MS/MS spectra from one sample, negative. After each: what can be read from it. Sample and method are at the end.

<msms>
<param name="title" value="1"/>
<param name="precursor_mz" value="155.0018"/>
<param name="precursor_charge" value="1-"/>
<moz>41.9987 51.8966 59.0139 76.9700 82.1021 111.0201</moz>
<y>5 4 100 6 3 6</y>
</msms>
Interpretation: Ion formula probably C3H7O5S-. This scan alone may not settle the call. Estimated probability 0.87. Elutes at 291 s. Collision energy 77.
Annotated peaks: m/z 76.9700 CHO2S- loss of C2H6O3; m/z 59.0139 C2H3O2- loss of CH4O3S

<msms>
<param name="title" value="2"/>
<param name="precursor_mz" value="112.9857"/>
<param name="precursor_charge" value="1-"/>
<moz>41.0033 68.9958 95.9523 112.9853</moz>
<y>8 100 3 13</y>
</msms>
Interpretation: [M-H]- of C2HF3O2, probably Trifluoroacetic acid, O=C(O)C(F)(F)F. Class: Carboxylic acids and derivatives. Estimated probability 0.82. Elutes at 291 s. Collision energy 77.
Ranked candidates for C2HF3O2 [M-H]-: Trifluoroacetic acid, O=C(O)C(F)(F)F: 0.82; other: 0.18
Annotated peaks: m/z 112.9853 C2F3O2- precursor; m/z 68.9958 CF3- loss of CO2

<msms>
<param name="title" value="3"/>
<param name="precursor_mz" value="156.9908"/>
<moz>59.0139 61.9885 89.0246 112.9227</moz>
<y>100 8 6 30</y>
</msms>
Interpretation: Precursor loses H3PO4 to 59.0139. Low-mass fragments fit 89.0246 C3H5O3-, 59.0139 C2H3O2-. Elutes at 283 s. Collision energy 77.

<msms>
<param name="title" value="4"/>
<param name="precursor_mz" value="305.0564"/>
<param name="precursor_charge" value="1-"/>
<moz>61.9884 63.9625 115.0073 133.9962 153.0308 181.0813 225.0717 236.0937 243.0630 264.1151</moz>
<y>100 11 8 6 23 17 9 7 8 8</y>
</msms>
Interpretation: Low-mass fragments fit 153.0308 C6H5N2O3-. Elutes at 287 s. Collision energy 77.

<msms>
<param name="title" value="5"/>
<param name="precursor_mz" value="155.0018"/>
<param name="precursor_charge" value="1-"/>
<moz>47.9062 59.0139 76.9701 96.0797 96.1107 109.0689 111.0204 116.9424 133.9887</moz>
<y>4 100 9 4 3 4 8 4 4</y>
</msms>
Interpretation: Ion formula probably C3H7O5S-. This scan alone may not settle the call. Estimated probability 0.82. Elutes at 286 s. Collision energy 77.
Annotated peaks: m/z 76.9701 CHO2S- loss of C2H6O3; m/z 59.0139 C2H3O2- loss of CH4O3S

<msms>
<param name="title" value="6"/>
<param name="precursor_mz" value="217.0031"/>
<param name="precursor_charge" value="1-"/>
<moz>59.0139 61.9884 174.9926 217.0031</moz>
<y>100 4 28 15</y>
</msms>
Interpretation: Precursor loses C2H2O to 174.9926. Low-mass fragments fit 59.0139 C2H3O2-. Elutes at 292 s. Collision energy 77.

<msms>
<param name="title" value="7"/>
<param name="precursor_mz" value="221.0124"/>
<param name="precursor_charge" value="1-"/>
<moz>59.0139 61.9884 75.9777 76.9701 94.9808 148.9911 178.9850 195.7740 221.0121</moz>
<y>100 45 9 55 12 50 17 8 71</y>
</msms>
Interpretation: Formula candidates: C7H9O6S-, score 0.75. Under C7H9O6S-: peaks explained: 148.9911 C4H5O4S-, 94.9808 CH3O3S-, 76.9701 CHO2S-, 59.0139 C2H3O2-. The spectrum may be mixed. Elutes at 285 s. Collision energy 77.

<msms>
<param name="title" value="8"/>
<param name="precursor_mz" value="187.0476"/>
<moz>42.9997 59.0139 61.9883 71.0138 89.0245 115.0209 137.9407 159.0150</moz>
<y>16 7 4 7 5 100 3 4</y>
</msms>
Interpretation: Low-mass fragments fit 71.0138 C3H3O2-, 59.0139 C2H3O2-. The spectrum may be mixed. Elutes at 285 s. Collision energy 77.

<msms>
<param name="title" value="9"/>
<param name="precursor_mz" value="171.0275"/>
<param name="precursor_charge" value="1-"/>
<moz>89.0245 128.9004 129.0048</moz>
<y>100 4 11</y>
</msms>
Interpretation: [M-H+HCOONa]- of C4H8O3; best candidate, uncertain: 3-Hydroxyisobutyric acid, CC(CO)C(=O)O. Another ion of the same compound would help confirm this. Estimated probability 0.50. Elutes at 281 s. Collision energy 77.
Annotated peaks: m/z 89.0245 C3H5O3- loss of C2H3NaO2

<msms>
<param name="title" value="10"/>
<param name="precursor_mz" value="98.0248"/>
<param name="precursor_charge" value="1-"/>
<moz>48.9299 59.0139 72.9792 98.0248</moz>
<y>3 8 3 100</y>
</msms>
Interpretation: Ion C4H4NO2-, likely [M-H]- of C4H5NO2; structure open. Estimated probability 0.89. Elutes at 291 s. Collision energy 77.
Ranked candidates for C4H5NO2 [M-H]-: Succinimide, O=C1CCC(=O)N1: 0.28; other: 0.72
Annotated peaks: m/z 98.0248 C4H4NO2- precursor; m/z 59.0139 C2H3O2- loss of C2HN

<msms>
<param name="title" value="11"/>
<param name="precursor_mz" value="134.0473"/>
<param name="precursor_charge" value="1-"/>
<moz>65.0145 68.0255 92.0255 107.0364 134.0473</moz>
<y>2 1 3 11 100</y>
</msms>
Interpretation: Likely Adenine, Nc1nc[nH]c2ncnc1-2 or a close isomer (C5H5N5, [M-H]-). Estimated probability 0.75. Elutes at 291 s. Collision energy 77.
Ranked candidates for C5H5N5 [M-H]-: Adenine, Nc1nc[nH]c2ncnc1-2: 0.47; other: 0.53
Annotated peaks: m/z 134.0473 C5H4N5- precursor; m/z 107.0364 C4H3N4- loss of HCN; m/z 92.0255 C4H2N3- loss of CH2N2; m/z 65.0145 C3HN2- loss of C2H3N3

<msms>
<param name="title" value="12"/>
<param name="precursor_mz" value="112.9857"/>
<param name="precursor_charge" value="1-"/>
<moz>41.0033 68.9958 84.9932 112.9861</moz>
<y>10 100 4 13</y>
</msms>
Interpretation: [M-H]- of C2HF3O2, probably Trifluoroacetic acid, O=C(O)C(F)(F)F. Class: Carboxylic acids and derivatives. Estimated probability 0.82. Elutes at 281 s. Collision energy 77.
Ranked candidates for C2HF3O2 [M-H]-: Trifluoroacetic acid, O=C(O)C(F)(F)F: 0.82; other: 0.18
Annotated peaks: m/z 112.9861 C2F3O2- precursor; m/z 68.9958 CF3- loss of CO2

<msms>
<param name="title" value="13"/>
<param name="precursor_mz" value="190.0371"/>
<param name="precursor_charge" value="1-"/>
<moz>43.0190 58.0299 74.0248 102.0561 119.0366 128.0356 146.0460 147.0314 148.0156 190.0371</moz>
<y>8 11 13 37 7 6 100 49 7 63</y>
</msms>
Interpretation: Ion formula C7H4N5O2-; adduct and structure open. The spectrum may be mixed. Elutes at 287 s. Collision energy 77.

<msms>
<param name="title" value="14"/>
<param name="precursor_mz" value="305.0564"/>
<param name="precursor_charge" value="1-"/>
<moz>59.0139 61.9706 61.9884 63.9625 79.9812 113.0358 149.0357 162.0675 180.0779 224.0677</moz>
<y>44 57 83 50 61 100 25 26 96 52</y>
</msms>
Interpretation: Low-mass fragments fit 113.0358 C4H5N2O2-, 59.0139 C2H3O2-. Elutes at 283 s. Collision energy 77.

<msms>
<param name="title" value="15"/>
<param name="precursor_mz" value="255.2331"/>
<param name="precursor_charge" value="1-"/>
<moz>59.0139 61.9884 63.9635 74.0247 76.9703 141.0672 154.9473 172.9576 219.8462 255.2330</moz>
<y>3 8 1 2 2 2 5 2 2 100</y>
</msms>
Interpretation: Ion formula C16H31O2-; adduct and structure open. Elutes at 292 s. Collision energy 77.

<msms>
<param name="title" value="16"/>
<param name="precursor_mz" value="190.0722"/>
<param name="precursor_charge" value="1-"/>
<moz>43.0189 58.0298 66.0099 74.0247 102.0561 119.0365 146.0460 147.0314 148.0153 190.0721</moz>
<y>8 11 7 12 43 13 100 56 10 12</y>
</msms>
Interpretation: [M-H]- of C7H13NO5; best candidate, uncertain: N-lactoylthreonine, CC(O)C(=O)NC(C(=O)O)C(C)O. Class: Carboxylic acids and derivatives. Estimated probability 0.53. Elutes at 288 s. Collision energy 77.
Ranked candidates for C7H13NO5 [M-H]-: N-lactoylthreonine, CC(O)C(=O)NC(C(=O)O)C(C)O: 0.53; CC(NC(C(=O)O)C(C)O)C(=O)O: 0.10; other: 0.37
Annotated peaks: m/z 190.0721 C7H12NO5- precursor; m/z 146.0460 C5H8NO4- loss of C2H4O; m/z 102.0561 C4H8NO2- loss of C3H4O3; m/z 74.0247 C2H4NO2-; m/z 58.0298 C2H4NO-; m/z 43.0189 C2H3O-

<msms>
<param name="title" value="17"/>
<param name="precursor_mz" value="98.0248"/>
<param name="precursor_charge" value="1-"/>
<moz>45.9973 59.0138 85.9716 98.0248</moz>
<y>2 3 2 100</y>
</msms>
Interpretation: Ion C4H4NO2-, likely [M-H]- of C4H5NO2; structure open. Elutes at 286 s. Collision energy 77.

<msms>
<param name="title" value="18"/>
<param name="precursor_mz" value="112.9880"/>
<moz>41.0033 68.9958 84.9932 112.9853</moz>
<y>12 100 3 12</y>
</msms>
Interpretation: Ion C4HO4-, likely [M-H]- of C4H2O4; structure open. Elutes at 284 s. Collision energy 77.

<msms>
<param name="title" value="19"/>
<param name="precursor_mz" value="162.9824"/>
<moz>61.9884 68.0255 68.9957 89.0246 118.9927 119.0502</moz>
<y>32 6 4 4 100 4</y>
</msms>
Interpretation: Ion formula probably C3F5O2-. Estimated probability 0.87. Elutes at 288 s. Collision energy 77.
Annotated peaks: m/z 118.9927 C2F5- loss of CO2

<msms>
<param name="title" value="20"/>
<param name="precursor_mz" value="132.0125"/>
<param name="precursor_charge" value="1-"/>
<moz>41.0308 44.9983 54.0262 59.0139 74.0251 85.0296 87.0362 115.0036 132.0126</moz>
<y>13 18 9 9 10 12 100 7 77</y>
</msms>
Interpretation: Ion formula C4H6NO2S-; adduct and structure open. This scan alone may not settle the call. Elutes at 282 s. Collision energy 77.

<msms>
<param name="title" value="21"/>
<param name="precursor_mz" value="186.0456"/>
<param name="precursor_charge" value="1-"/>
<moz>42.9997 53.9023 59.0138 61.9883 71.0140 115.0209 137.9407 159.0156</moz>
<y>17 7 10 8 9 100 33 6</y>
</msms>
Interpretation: Unknown. Elutes at 291 s. Collision energy 77.

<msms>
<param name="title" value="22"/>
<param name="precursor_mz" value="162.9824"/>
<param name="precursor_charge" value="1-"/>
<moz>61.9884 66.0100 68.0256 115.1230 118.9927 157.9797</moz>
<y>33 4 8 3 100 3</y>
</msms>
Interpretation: Ion formula probably C3F5O2-. Estimated probability 0.87. Elutes at 283 s. Collision energy 77.
Annotated peaks: m/z 118.9927 C2F5- loss of CO2

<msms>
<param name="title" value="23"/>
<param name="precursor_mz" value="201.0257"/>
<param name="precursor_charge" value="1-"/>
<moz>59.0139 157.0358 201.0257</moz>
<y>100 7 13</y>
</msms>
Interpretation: Formula candidates: C5H13O4S2-, score 0.19. Elutes at 287 s. Collision energy 77.

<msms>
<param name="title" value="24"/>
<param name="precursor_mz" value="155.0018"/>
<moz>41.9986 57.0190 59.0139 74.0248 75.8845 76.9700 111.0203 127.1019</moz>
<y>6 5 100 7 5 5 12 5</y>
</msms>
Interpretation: Ion formula probably C3H7O5S-. This scan alone may not settle the call. Estimated probability 0.82. Elutes at 281 s. Collision energy 77.
Annotated peaks: m/z 76.9700 CHO2S- loss of C2H6O3; m/z 59.0139 C2H3O2- loss of CH4O3S

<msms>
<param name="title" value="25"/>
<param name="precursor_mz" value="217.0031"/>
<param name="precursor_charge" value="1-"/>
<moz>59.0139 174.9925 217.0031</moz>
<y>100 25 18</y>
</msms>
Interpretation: Precursor loses C2H2O to 174.9925. Low-mass fragments fit 59.0139 C2H3O2-. Formula candidates: C4H11O6P2-, score 0.10. Elutes at 286 s. Collision energy 77.

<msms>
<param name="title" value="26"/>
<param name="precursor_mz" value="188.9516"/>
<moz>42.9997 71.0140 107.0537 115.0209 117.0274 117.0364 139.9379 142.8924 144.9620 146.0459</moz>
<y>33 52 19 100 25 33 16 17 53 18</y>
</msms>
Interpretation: Ion C7H3Cl2O2-, likely [M-H]- of C7H4Cl2O2; structure open. Elutes at 289 s. Collision energy 77.

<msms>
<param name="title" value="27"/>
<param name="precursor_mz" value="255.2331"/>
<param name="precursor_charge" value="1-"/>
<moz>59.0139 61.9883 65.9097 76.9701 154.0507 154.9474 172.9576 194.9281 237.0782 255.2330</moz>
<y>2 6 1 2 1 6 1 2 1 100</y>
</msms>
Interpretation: Ion formula C16H31O2-; adduct and structure open. Elutes at 280 s. Collision energy 77.

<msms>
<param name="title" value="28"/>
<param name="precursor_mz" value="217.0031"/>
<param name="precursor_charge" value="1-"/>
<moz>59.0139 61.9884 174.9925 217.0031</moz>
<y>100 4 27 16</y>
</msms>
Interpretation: Precursor loses C2H2O to 174.9925. Low-mass fragments fit 59.0139 C2H3O2-. Formula candidates: C4H11O6P2-, score 0.11. Elutes at 281 s. Collision energy 77.

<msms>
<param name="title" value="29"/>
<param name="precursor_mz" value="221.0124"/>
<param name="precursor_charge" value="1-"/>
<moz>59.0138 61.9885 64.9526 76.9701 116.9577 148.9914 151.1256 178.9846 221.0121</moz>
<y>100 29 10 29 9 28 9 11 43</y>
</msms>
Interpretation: Low-mass fragments fit 59.0138 C2H3O2-. The spectrum may be mixed. Elutes at 290 s. Collision energy 77.

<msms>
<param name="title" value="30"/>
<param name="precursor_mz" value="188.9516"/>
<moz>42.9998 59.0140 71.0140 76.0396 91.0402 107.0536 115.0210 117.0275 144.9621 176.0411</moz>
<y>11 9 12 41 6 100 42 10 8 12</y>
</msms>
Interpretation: Ion C7H3Cl2O2-, likely [M-H]- of C7H4Cl2O2; structure open. Much of the strong signal is not assigned to this ion. The spectrum may be mixed. Elutes at 284 s. Collision energy 77.

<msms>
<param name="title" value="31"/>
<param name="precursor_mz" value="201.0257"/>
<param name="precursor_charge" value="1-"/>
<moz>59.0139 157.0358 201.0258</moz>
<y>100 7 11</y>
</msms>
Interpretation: Formula candidates: C5H13O4S2-, score 0.24. Elutes at 282 s. Collision energy 77.

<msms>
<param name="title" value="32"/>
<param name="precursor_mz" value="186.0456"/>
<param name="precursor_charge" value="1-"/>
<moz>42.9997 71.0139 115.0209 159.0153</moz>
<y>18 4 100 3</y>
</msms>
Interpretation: Unknown. Elutes at 281 s. Collision energy 77.

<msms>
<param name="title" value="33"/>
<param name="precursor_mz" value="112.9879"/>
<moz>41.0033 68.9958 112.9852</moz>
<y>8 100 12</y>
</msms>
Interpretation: Ion C4HO4-, likely [M-H]- of C4H2O4; structure open. Elutes at 289 s. Collision energy 77.

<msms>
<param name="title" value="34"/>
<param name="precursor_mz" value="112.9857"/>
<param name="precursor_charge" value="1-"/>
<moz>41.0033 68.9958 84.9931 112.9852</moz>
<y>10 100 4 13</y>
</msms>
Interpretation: [M-H]- of C2HF3O2, probably Trifluoroacetic acid, O=C(O)C(F)(F)F. Class: Carboxylic acids and derivatives. This scan alone may not settle the call. Estimated probability 0.78. Elutes at 286 s. Collision energy 77.
Ranked candidates for C2HF3O2 [M-H]-: Trifluoroacetic acid, O=C(O)C(F)(F)F: 0.78; other: 0.22
Annotated peaks: m/z 112.9852 C2F3O2- precursor; m/z 68.9958 CF3- loss of CO2

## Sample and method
Source: Mus musculus
Mass spectrometer: Thermo orbitrap exploris 240
Treatment: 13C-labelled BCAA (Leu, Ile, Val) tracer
Genotype: control (empty vector)
Material: differentiated brown adipocytes
Time: 24 h
This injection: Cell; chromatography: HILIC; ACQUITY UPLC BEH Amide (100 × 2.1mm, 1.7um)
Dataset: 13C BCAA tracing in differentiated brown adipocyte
